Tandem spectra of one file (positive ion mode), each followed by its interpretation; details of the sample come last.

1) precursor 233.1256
[67.0546] 15 (C5H7+), [70.0651] 45 (C4H8N+), [72.0807] 55 (C4H10N+)
[84.0812] 14 (C5H10N+), [84.9598] 15, [86.0964] 76 (C5H12N+)
[95.0854] 57 (C7H11+), [120.0449] 26 (C7H6NO+), [123.0553] 19 (C6H7N2O+)
[131.0018] 46, [185.1082] 16 (C12H13N2+ loss of CH4O2), [186.0926] 14 (C12H12NO+ loss of CH5NO)
[189.1040] 14, [189.1387] 14 (C12H17N2+ loss of CO2), [190.0862] 25 (C11H12NO2+ loss of C2H5N)
[191.0814] 64 (C10H11N2O2+ loss of C3H6), [201.1029] 15 (C12H13N2O+ loss of CH4O), [203.1179] 25 (C12H15N2O+ loss of CH2O)
[205.1345] 16 (C12H17N2O+ loss of CO), [211.1436] 44, [215.1184] 60 (C13H15N2O+ loss of H2O)
[216.1027] 15 (C13H14NO2+ loss of NH3), [216.1232] 19, [217.0984] 15 (C12H13N2O2+ loss of CH4)
[218.0814] 19, [218.1182] 21, [231.1496] 94
[233.1289] 100 (C13H17N2O2+ precursor)
Tentative composition C13H17N2O2+. Eluted at 7.9 min.

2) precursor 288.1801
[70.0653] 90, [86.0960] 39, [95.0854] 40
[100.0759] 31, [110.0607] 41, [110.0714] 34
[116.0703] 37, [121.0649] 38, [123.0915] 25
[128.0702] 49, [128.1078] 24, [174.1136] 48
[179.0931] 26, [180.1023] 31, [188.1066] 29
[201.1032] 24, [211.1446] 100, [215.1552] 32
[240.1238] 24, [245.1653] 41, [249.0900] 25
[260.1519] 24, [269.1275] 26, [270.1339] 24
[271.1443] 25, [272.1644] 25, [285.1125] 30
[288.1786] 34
Tentative composition C14H26NO5+. This spectrum alone may not be enough to confirm it. Eluted at 7.9 min.

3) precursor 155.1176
[67.0538] 10 (C5H7+ loss of C3H8N2O), [69.0699] 12 (C5H9+ loss of C3H6N2O), [70.0650] 24 (C4H8N+ loss of C4H7NO)
[78.0338] 25 (C5H4N+ loss of C3H11NO), [79.0536] 11 (C6H7+ loss of C2H8N2O), [81.0335] 100 (C5H5O+ loss of C3H10N2)
[81.0698] 20 (C6H9+ loss of C2H6N2O), [82.0654] 13 (C5H8N+ loss of C3H7NO), [84.0807] 13 (C5H10N+ loss of C3H5NO)
[85.0282] 11, [86.0968] 39 (C5H12N+ loss of C3H3NO), [91.0543] 17 (C7H7+ loss of CH8N2O)
[96.0446] 17 (C5H6NO+ loss of C3H9N), [98.0967] 28 (C6H12N+ loss of C2H3NO), [99.0560] 14 (C4H7N2O+ loss of C4H8)
[107.0606] 11 (C6H7N2+ loss of C2H8O), [110.0964] 12 (C7H12N+ loss of CH3NO), [112.0631] 51
[114.0916] 10 (C6H12NO+ loss of C2H3N), [116.1075] 38 (C6H14NO+ loss of C2HN), [122.0842] 11 (C7H10N2+•)
[123.0922] 25 (C7H11N2+ loss of CH4O), [126.0369] 25, [129.0701] 10
[130.0655] 36, [135.0921] 44, [138.0551] 11
[155.1183] 24 (C8H15N2O+ precursor)
Ion C8H15N2O+, likely [M+H]+ of C8H14N2O; structure open. Eluted at 8.1 min.

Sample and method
Instrument: maXis
Preparation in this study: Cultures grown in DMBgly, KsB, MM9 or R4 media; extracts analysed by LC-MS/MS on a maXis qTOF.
Run details: run type: medium control; medium: R4
Project: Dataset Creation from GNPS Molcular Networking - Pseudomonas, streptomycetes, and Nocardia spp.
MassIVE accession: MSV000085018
